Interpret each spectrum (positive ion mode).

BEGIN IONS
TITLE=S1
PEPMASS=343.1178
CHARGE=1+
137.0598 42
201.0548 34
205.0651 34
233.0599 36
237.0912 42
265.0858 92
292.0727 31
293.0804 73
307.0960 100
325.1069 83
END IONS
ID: Tentatively Decarboxylated 8,5'-diferulic acid, COc1cc(C=Cc2cc(C=CC(=O)O)cc(OC)c2O)ccc1O or a related isomer (C19H18O6, [M+H]+). RT 9.4 min.
Annotated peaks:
- 137.0598: C8H9O2+
- 201.0548: C12H9O3+ (loss of C7H10O3)
- 205.0651: C15H9O+ (loss of C4H10O5)
- 233.0599: C16H9O2+ (loss of C3H10O4)
- 237.0912: C16H13O2+ (loss of C3H6O4)
- 265.0858: C17H13O3+ (loss of C2H6O3)
- 292.0727: C18H12O4+•
- 293.0804: C18H13O4+ (loss of CH6O2)
- 307.0960: C19H15O4+ (loss of 2 H2O)
- 325.1069: C19H17O5+ (loss of H2O)

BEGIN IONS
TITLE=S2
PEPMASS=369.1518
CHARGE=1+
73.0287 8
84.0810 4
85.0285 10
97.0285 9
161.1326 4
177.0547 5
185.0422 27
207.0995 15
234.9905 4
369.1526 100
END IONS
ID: Losses from the precursor: C6H10O5 to 207.0995. Small ions: 161.1326 C12H17+, 97.0285 C5H5O2+, 85.0285 C4H5O2+, 84.0810 C5H10N+, 73.0287 C3H5O2+. No confident formula. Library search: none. RT 8.2 min.

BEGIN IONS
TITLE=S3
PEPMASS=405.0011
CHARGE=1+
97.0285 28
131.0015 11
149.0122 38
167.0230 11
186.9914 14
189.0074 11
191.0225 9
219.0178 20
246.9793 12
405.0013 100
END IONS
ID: Small ions: 97.0285 C5H5O2+. No confident formula. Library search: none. RT 2.0 min.

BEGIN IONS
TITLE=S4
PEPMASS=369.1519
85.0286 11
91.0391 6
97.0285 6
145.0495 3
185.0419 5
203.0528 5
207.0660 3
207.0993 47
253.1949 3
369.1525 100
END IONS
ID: Ion formula probably C16H26NaO8+. A better scan would help confirm this. RT 8.5 min.
Annotated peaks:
- 85.0286: C4H5O2+
- 91.0391: C3H7O3+
- 97.0285: C5H5O2+
- 145.0495: C6H9O4+
- 185.0419: C6H10NaO5+ (loss of C10H16O3)
- 203.0528: C6H12NaO6+ (loss of C10H14O2)
- 207.0993: C10H16NaO3+ (loss of C6H10O5)
- 369.1525: C16H26NaO8+ precursor

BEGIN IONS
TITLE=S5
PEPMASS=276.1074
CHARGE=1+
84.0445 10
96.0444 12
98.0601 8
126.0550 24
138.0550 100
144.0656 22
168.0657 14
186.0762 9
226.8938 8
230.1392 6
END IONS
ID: [M+H-H2O]+ of C11H19NO8; best candidate, uncertain: N-Acetylmuramic Acid, CC(=O)NC1C(O)OC(CO)C(O)C1OC(C)C(=O)O. RT 2.2 min.
Annotated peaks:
- 84.0445: C4H6NO+ (loss of C7H12O6)
- 96.0444: C5H6NO+ (loss of C6H12O6)
- 98.0601: C5H8NO+ (loss of C6H10O6)
- 126.0550: C6H8NO2+ (loss of C5H10O5)
- 138.0550: C7H8NO2+ (loss of C4H10O5)
- 144.0656: C6H10NO3+ (loss of C5H8O4)
- 168.0657: C8H10NO3+ (loss of C3H8O4)
- 186.0762: C8H12NO4+ (loss of C3H6O3)
Chance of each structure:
- N-Acetylmuramic Acid, CC(=O)NC1C(O)OC(CO)C(O)C1OC(C)C(=O)O as [M+H-H2O]+, p=0.66
- CC(O)=NC1C2OCC(O2)C(O)C1OC(C)C(=O)O as [M+H]+, p=0.13
- something else, p=0.21

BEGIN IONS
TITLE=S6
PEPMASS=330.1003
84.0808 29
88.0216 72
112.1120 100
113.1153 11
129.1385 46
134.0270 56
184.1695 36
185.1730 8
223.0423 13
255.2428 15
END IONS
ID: Small ions: 129.1385 C7H17N2+, 112.1120 C7H14N+, 84.0808 C5H10N+. Ranked ion formulas (unconfirmed): C14H20NO6S+ 0.16. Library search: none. RT 7.5 min.

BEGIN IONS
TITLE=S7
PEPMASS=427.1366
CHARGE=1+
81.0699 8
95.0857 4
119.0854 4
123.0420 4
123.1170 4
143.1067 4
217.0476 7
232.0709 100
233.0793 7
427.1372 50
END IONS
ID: Ion formula probably C21H24NaO8+. RT 9.2 min.
Annotated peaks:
- 81.0699: C6H9+
- 95.0857: C7H11+
- 123.0420: C5H8NaO2+
- 143.1067: C8H15O2+
- 217.0476: C10H10NaO4+
- 232.0709: C11H13NaO4+•
- 233.0793: C11H14NaO4+ (loss of C10H10O4)
- 427.1372: C21H24NaO8+ precursor
Chance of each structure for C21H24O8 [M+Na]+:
- Nitidanin, COc1cc(C2Oc3cc(C=CCO)cc(OC)c3OC2CO)cc(OC)c1O, p=0.09
- COc1cc(C(=O)C(CO)Oc2c(OC)cc(C=CCO)cc2OC)ccc1O, p=0.09
- something else, p=0.82

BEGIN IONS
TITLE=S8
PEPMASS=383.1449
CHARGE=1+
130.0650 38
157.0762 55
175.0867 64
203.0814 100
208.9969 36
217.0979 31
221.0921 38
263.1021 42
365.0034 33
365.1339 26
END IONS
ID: Ion C17H23N2O8+, likely [M+H]+ of C17H22N2O8; structure open. RT 3.3 min.
Annotated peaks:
- 130.0650: C9H8N+
- 157.0762: C10H9N2+
- 175.0867: C10H11N2O+
- 203.0814: C11H11N2O2+ (loss of C6H12O6)
- 217.0979: C12H13N2O2+ (loss of C5H10O6)
- 221.0921: C11H13N2O3+ (loss of C6H10O5)
- 263.1021: C13H15N2O4+ (loss of C4H8O4)
- 365.1339: C17H21N2O7+ (loss of H2O)

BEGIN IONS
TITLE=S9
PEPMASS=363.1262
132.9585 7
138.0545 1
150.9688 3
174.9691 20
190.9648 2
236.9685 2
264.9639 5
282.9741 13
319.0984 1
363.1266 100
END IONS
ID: Ion formula C13H24NaO10+; adduct and structure open. A better scan would help confirm this. RT 3.1 min.

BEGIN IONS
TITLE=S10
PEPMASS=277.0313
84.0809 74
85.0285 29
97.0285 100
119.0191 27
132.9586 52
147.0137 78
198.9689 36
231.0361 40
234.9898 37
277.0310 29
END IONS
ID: Small ions: 97.0285 C5H5O2+, 85.0285 C4H5O2+. No confident formula. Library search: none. RT 1.3 min.

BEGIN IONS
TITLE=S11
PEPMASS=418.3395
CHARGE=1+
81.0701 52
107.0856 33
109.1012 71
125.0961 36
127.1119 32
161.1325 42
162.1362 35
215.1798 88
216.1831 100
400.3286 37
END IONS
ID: Ion formula C27H45O3+; adduct and structure open. The selected precursor is its M+1 isotope peak. RT 9.3 min.

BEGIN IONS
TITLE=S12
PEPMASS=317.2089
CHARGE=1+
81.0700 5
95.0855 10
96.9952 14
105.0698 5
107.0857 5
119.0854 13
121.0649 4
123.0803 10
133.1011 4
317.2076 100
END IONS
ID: Small ions: 133.1011 C10H13+, 121.0649 C8H9O+, 119.0854 C9H11+, 107.0857 C8H11+, 105.0698 C8H9+, 95.0855 C7H11+, 81.0700 C6H9+. No confident formula. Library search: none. RT 12.7 min.

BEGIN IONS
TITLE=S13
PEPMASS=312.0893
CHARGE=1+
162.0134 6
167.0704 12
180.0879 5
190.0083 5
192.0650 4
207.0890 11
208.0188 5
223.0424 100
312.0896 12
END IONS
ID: Ranked ion formulas (unconfirmed): C14H18NO5S+ 0.41. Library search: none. RT 4.4 min.

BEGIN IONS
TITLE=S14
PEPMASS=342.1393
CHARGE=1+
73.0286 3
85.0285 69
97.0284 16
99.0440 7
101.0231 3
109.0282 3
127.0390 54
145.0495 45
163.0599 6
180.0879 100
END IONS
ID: Ion formula C12H24NO10+; adduct and structure open. RT 1.2 min.
Annotated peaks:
- 85.0285: C4H5O2+
- 97.0284: C5H5O2+
- 99.0440: C5H7O2+
- 127.0390: C6H7O3+
- 145.0495: C6H9O4+ (loss of C6H15NO6)
- 163.0599: C6H11O5+ (loss of C6H13NO5)

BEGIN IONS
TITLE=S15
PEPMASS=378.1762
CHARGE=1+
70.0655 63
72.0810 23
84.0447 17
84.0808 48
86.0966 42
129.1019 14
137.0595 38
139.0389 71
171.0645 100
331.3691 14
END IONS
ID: Small ions: 86.0966 C5H12N+, 84.0808 C5H10N+, 84.0447 C4H6NO+, 72.0810 C4H10N+, 70.0655 C4H8N+. No confident formula. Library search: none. RT 7.4 min.

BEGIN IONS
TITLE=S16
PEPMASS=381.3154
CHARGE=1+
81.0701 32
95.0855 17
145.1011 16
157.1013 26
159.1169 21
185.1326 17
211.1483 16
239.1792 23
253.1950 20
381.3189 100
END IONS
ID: Small ions: 159.1169 C12H15+, 157.1013 C12H13+, 145.1011 C11H13+, 95.0855 C7H11+, 81.0701 C6H9+. No confident formula. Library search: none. RT 8.8 min.

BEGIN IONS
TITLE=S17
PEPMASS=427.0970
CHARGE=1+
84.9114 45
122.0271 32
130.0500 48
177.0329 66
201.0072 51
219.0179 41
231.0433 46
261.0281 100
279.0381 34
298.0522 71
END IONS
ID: Reads as metal adduct ion. RT 1.5 min.

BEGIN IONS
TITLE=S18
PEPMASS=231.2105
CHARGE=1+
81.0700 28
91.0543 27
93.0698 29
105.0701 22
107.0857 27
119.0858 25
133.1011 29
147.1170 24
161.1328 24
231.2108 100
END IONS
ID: Small ions: 161.1328 C12H17+, 147.1170 C11H15+, 133.1011 C10H13+, 119.0858 C9H11+, 107.0857 C8H11+, 105.0701 C8H9+, 93.0698 C7H9+, 91.0543 C7H7+, 81.0700 C6H9+. No confident formula. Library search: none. RT 12.6 min.

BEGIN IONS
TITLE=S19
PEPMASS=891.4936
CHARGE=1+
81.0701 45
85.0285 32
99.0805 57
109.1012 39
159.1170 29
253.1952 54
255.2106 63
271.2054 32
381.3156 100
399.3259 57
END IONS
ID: Ion C44H75O18+, likely [M+H]+ of C44H74O18; structure open. RT 8.7 min.
Annotated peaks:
- 81.0701: C6H9+
- 85.0285: C4H5O2+
- 99.0805: C6H11O+
- 109.1012: C8H13+
- 159.1170: C12H15+
- 253.1952: C19H25+
- 255.2106: C19H27+
- 271.2054: C19H27O+
- 381.3156: C27H41O+
- 399.3259: C27H43O2+

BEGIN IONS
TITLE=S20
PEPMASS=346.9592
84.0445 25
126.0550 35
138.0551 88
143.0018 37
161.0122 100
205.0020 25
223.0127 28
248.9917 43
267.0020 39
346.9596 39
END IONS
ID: Losses from the precursor: SO3 to 267.0020. Small ions: 138.0551 C7H8NO2+, 126.0550 C6H8NO2+, 84.0445 C4H6NO+. No confident formula. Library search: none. RT 5.5 min.

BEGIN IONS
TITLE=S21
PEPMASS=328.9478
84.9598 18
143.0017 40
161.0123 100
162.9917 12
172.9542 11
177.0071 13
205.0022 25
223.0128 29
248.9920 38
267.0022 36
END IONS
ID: Reads as metal adduct ion. RT 5.5 min.

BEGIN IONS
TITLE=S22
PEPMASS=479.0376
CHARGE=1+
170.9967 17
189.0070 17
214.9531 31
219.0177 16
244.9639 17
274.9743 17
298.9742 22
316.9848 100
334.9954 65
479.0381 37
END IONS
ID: Losses from the precursor: C6H10O5 to 316.9848, C6H12O6 to 298.9742. No confident formula. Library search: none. RT 1.5 min.

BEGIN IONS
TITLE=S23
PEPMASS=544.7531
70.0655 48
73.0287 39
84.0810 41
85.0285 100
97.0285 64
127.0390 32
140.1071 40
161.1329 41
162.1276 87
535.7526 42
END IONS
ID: Small ions: 162.1276 C11H16N+, 161.1329 C12H17+, 140.1071 C8H14NO+, 127.0390 C6H7O3+, 97.0285 C5H5O2+, 85.0285 C4H5O2+, 84.0810 C5H10N+, 73.0287 C3H5O2+, 70.0655 C4H8N+. No confident formula. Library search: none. RT 8.3 min.

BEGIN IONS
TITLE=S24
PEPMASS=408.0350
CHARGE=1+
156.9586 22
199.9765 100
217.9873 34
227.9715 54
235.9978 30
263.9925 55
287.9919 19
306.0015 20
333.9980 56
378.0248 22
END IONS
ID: Reads as inorganic or metal-containing ion. RT 1.8 min.

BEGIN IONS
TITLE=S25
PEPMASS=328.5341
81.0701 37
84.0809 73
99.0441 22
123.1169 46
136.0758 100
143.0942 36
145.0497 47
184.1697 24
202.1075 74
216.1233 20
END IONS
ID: Small ions: 123.1169 C9H15+, 99.0441 C5H7O2+, 84.0809 C5H10N+, 81.0701 C6H9+. No confident formula. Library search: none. RT 7.9 min.

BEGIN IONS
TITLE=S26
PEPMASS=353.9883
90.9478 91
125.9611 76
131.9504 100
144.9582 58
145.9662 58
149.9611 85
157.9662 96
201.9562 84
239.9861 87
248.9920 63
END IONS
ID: Reads as inorganic or metal-containing ion. RT 3.1 min.

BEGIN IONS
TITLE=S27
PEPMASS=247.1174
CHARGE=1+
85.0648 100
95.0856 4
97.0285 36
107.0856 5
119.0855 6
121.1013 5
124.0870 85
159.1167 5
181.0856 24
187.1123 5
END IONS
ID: Ion formula C11H19O6+; adduct and structure open. A better scan would help confirm this. RT 13.8 min.
Annotated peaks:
- 85.0648: C5H9O+ (loss of C6H10O5)
- 95.0856: C7H11+ (loss of C4H8O6)
- 97.0285: C5H5O2+ (loss of C6H14O4)
- 107.0856: C8H11+ (loss of C3H8O6)
- 119.0855: C9H11+ (loss of C2H8O6)
- 121.1013: C9H13+ (loss of C2H6O6)
- 181.0856: C10H13O3+ (loss of CH6O3)

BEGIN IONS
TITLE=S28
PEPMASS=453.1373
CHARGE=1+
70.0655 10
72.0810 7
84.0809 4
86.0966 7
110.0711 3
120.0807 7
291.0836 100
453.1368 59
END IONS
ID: Losses from the precursor: C6H10O5 to 291.0836. Small ions: 120.0807 C8H10N+, 86.0966 C5H12N+, 72.0810 C4H10N+, 70.0655 C4H8N+. Ranked ion formulas (unconfirmed): C15H26N4O10P+ 0.26; C26H21N4O2S+ 0.10. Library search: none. RT 8.0 min.

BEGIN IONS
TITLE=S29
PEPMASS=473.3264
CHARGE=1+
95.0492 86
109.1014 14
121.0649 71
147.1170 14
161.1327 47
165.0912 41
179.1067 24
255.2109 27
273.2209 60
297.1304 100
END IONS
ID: Ion C29H45O5+, likely [M+H]+ of C29H44O5; structure open. RT 9.6 min.
Annotated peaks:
- 95.0492: C6H7O+
- 109.1014: C8H13+
- 121.0649: C8H9O+
- 147.1170: C11H15+
- 161.1327: C12H17+
- 165.0912: C10H13O2+
- 179.1067: C11H15O2+
- 255.2109: C19H27+
- 273.2209: C19H29O+
Chance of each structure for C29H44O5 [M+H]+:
- CC(=O)OC1CCC2(C)C(CCC3C2CCC2(C)C3CC3OC4(OCC(C)CC4=O)C(C)C32)C1, p=0.06
- CC(=O)OC1CCC2(C)C(CCC3C2CCC2(C)C3CC3OC4(CC(C)CO4)C(=O)C(C)C32)C1, p=0.03
- C=C1COC2(OC3CC4C5CCC6CC(O)CCC6(C)C5CCC4(C)C3C2C)C(OC(C)=O)C1 (in silico), p=0.03
- something else, p=0.88

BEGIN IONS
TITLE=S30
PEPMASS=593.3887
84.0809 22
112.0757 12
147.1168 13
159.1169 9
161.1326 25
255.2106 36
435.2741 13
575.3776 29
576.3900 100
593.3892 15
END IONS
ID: Ion formula C33H54NO8+; adduct and structure open. The selected precursor is its M+1 isotope peak. RT 8.3 min.

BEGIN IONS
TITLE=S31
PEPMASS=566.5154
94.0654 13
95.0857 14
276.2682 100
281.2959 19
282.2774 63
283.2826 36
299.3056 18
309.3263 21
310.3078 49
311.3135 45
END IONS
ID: Small ions: 95.0857 C7H11+, 94.0654 C6H8N+. No confident formula. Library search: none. RT 14.4 min.

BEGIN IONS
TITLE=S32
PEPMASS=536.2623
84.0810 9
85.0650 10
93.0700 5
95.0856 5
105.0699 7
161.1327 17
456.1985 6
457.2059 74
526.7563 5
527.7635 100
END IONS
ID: Small ions: 161.1327 C12H17+, 105.0699 C8H9+, 93.0700 C7H9+, 85.0650 C5H9O+, 84.0810 C5H10N+. No confident formula. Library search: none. RT 8.2 min.

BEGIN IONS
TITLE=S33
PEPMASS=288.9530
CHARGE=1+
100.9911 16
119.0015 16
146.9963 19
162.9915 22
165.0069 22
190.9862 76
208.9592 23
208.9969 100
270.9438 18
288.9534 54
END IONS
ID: Reads as metal adduct ion. RT 2.8 min.

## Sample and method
Organism or sample type: Solanum lycopersicum
Mass spectrometer: Q Exactive
Study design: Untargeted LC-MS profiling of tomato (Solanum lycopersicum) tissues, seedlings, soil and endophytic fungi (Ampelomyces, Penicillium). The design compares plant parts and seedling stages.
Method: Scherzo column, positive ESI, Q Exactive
Time: 3 days post planting
Material: Seedling
Extract: methanol-water (1:1)
Project: Tomato Endophyte Positive Mode
MassIVE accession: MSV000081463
